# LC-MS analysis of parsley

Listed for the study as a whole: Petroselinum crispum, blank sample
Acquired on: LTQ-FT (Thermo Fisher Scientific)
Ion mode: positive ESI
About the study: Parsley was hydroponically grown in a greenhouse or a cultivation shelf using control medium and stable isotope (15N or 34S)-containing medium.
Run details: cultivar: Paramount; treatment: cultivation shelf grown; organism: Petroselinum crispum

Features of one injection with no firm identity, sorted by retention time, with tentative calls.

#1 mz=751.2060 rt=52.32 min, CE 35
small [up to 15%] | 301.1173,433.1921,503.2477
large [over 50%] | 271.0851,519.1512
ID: Ranked ion formulas (unconfirmed): C28H40N4O18P+ 0.13.

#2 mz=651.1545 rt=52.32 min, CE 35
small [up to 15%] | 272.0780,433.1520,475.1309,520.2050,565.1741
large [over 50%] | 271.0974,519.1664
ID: Composition C29H31O17+; not identified further. This scan alone may not settle the call.

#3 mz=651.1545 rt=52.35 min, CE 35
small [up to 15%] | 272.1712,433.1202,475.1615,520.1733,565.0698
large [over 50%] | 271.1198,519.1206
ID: Composition C29H31O17+; not identified further. This scan alone may not settle the call.

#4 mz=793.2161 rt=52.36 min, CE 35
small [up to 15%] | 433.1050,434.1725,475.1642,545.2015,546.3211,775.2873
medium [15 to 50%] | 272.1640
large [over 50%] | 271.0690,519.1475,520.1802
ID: Ion formula probably C34H42NaO20+. This scan alone may not settle the call.

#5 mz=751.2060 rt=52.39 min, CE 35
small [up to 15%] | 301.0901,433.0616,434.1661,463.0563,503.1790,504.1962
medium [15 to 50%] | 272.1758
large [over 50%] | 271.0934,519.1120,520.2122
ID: Ion formula probably C32H40NaO19+.

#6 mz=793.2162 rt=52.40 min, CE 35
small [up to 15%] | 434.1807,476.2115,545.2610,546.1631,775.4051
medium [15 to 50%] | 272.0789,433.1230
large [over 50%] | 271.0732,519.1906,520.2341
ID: Ion formula probably C34H42NaO20+. This scan alone may not settle the call.

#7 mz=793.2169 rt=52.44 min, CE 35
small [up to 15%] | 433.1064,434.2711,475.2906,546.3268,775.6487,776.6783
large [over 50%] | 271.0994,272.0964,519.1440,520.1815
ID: Ion formula probably C34H42NaO20+. This scan alone may not settle the call.

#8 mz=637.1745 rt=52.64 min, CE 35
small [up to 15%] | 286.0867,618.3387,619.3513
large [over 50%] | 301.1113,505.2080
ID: Ion formula probably C29H33O16+. This scan alone may not settle the call.

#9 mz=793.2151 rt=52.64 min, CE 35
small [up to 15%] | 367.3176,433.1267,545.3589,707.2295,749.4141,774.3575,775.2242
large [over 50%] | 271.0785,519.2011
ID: Ion formula probably C34H42NaO20+.

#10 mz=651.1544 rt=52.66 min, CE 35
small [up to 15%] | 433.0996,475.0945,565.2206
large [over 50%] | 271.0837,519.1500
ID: Composition C29H31O17+; not identified further. This scan alone may not settle the call.

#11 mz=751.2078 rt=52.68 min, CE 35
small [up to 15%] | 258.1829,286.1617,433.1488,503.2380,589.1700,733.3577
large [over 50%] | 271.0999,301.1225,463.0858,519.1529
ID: Ranked ion formulas (unconfirmed): C26H45N2O19P2+ 0.16. The spectrum may be mixed.

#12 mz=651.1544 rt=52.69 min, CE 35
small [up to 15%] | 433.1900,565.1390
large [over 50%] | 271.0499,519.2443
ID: Composition C29H31O17+; not identified further. This scan alone may not settle the call. Much of the strong signal is not assigned to this ion.

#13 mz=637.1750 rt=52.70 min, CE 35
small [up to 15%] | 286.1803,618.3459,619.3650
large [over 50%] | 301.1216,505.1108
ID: Ion formula probably C29H33O16+. This scan alone may not settle the call.
Chance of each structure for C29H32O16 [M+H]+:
  COc1ccc(-c2cc(=O)c3c(O)cc(OC4OC(COC(C)=O)C(O)C(O)C4OC4OCC(O)(CO)C4O)cc3o2)cc1O (0.11)
  COc1cc(-c2cc(=O)c3c(O)cc(OC4OC(COC(C)=O)C(O)C(O)C4OC4OCC(O)(CO)C4O)cc3o2)ccc1O (0.09)
  COc1ccc(-c2cc(=O)c3c(OC4OCC(O)(CO)C4O)cc(OC4OC(COC(C)=O)C(O)C(O)C4O)cc3o2)cc1O (0.04)
  not listed (0.76)

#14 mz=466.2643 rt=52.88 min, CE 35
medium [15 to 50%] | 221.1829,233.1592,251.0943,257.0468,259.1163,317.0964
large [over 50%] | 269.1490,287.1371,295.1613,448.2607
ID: Not annotated.

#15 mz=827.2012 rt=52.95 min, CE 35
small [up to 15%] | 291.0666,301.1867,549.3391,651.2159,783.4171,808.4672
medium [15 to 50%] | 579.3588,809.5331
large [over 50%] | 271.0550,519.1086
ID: Ion formula probably C39H39O20+.

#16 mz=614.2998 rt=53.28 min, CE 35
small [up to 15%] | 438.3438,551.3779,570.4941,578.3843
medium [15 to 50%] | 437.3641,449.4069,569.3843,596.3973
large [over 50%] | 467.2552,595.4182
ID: Ion formula probably C30H50NO8P2+. Much of the strong signal is not assigned to this ion.

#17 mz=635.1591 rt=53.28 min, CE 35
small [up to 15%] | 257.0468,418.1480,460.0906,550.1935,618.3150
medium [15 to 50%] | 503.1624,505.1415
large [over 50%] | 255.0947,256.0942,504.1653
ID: Ranked ion formulas (unconfirmed): C23H32N4O15P+ 0.09.

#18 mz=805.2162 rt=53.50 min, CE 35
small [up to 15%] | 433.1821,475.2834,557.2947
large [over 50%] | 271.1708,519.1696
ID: Ion formula probably C35H42NaO20+.
Chance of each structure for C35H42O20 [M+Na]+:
  CC(=O)OC1C(C)OC(OCC2OC(Oc3c(-c4ccc(O)cc4)oc4cc(O)cc(O)c4c3=O)C(O)C(O)C2O)C(O)C1OC1OC(C)C(O)C(O)C1O (0.16)
  not listed (0.84)

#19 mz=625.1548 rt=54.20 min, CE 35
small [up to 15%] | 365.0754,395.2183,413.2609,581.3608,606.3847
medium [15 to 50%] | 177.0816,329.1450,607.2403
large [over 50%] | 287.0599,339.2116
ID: Ion formula probably C31H29O14+.

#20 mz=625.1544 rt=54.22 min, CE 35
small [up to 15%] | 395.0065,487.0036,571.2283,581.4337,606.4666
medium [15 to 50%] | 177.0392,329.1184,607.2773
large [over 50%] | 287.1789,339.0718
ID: Ion formula probably C31H29O14+.

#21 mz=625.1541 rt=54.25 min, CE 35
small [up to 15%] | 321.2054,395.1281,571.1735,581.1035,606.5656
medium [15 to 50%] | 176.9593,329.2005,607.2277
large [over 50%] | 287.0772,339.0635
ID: Ion formula probably C31H29O14+. This scan alone may not settle the call.

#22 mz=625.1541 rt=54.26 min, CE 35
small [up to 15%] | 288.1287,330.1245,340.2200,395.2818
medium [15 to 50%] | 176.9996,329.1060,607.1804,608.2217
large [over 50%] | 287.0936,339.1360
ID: Ion formula probably C31H29O14+. This scan alone may not settle the call.

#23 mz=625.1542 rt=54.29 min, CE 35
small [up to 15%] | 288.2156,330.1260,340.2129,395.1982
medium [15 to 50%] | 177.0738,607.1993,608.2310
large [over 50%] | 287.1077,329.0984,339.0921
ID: Ion formula probably C31H29O14+. This scan alone may not settle the call.
Chance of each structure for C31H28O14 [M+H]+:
  Buddlenoid b, COc1cc(C=CC(=O)OCC2OC(Oc3cc(O)c4c(=O)c(O)c(-c5ccc(O)cc5)oc4c3)C(O)C(O)C2O)ccc1O (0.14)
  COc1cc(C=CC(=O)OCC2OC(Oc3cc(O)c4c(=O)cc(-c5ccc(O)c(O)c5)oc4c3)C(O)C(O)C2O)ccc1O (0.05)
  COc1ccc(C=CC(=O)OCC2OC(Oc3cc(O)c4c(=O)cc(-c5ccc(O)c(O)c5)oc4c3)C(O)C(O)C2O)cc1O (0.04)
  COc1cc(C=CC(=O)C(O)C2OC(Oc3c(-c4ccc(O)cc4)oc4cc(O)cc(O)c4c3=O)C(O)C(O)C2O)ccc1O (0.03)
  not listed (0.74)

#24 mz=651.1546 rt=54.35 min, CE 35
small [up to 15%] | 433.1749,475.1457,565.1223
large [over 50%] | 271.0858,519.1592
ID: Composition C29H31O17+; not identified further. This scan alone may not settle the call. Much of the strong signal is not assigned to this ion.

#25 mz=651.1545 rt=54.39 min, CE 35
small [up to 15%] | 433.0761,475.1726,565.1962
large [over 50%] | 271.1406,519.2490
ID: Composition C29H31O17+; not identified further. This scan alone may not settle the call.

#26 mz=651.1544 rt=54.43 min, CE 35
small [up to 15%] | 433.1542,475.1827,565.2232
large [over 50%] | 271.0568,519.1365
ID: Composition C29H31O17+; not identified further. This scan alone may not settle the call.

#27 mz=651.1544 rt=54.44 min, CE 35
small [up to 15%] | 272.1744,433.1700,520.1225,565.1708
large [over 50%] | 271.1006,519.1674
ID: Composition C29H31O17+; not identified further. This scan alone may not settle the call.

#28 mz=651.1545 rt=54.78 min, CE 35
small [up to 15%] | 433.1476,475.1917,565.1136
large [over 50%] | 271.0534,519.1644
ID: Composition C29H31O17+; not identified further. This scan alone may not settle the call.

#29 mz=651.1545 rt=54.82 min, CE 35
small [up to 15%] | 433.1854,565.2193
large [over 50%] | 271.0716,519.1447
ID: Composition C29H31O17+; not identified further. This scan alone may not settle the call. Much of the strong signal is not assigned to this ion.

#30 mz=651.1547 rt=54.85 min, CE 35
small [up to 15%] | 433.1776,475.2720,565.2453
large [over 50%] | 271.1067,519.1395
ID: Composition C29H31O17+; not identified further. This scan alone may not settle the call. Much of the strong signal is not assigned to this ion.
